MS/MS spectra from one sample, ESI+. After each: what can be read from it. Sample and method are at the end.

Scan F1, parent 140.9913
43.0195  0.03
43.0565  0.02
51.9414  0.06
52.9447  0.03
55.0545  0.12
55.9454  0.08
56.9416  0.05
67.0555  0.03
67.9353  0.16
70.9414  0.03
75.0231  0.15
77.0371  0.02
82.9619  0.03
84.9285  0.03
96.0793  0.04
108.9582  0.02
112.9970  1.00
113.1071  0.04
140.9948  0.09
Mass differences fit CO to 112.9970.

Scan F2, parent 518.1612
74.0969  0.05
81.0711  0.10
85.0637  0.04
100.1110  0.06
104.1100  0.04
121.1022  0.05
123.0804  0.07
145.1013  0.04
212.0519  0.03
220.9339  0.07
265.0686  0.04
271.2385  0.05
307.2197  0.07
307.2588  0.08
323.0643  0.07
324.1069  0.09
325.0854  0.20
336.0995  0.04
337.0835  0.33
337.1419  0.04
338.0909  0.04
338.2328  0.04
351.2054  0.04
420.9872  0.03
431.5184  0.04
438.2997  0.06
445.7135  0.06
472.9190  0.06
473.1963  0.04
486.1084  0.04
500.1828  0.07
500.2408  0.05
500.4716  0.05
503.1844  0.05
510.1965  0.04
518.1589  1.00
Low-mass fragments fit 145.1013 C11H13+, 121.1022 C9H13+, 100.1110 C6H14N+, 74.0969 C4H12N+.

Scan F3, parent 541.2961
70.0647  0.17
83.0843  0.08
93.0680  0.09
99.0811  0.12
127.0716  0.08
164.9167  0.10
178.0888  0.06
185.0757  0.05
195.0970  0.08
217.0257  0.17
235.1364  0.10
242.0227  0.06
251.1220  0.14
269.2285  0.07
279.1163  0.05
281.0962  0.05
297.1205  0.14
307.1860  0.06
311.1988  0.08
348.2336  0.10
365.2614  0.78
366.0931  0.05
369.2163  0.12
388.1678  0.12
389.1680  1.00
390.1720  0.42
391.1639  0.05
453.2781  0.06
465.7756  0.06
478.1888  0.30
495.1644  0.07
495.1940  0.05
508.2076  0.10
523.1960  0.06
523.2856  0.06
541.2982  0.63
Mass differences fit C6H8O6 to 365.2614. Low-mass fragments fit 99.0811 C6H11O+, 83.0843 C6H11+, 70.0647 C4H8N+. Commonly read as 70.0647 (proline immonium), though other structures fit.

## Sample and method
Sample origin: Homo sapiens
Mass spectrometer: 6545 Q-TOF LC/MS
Project: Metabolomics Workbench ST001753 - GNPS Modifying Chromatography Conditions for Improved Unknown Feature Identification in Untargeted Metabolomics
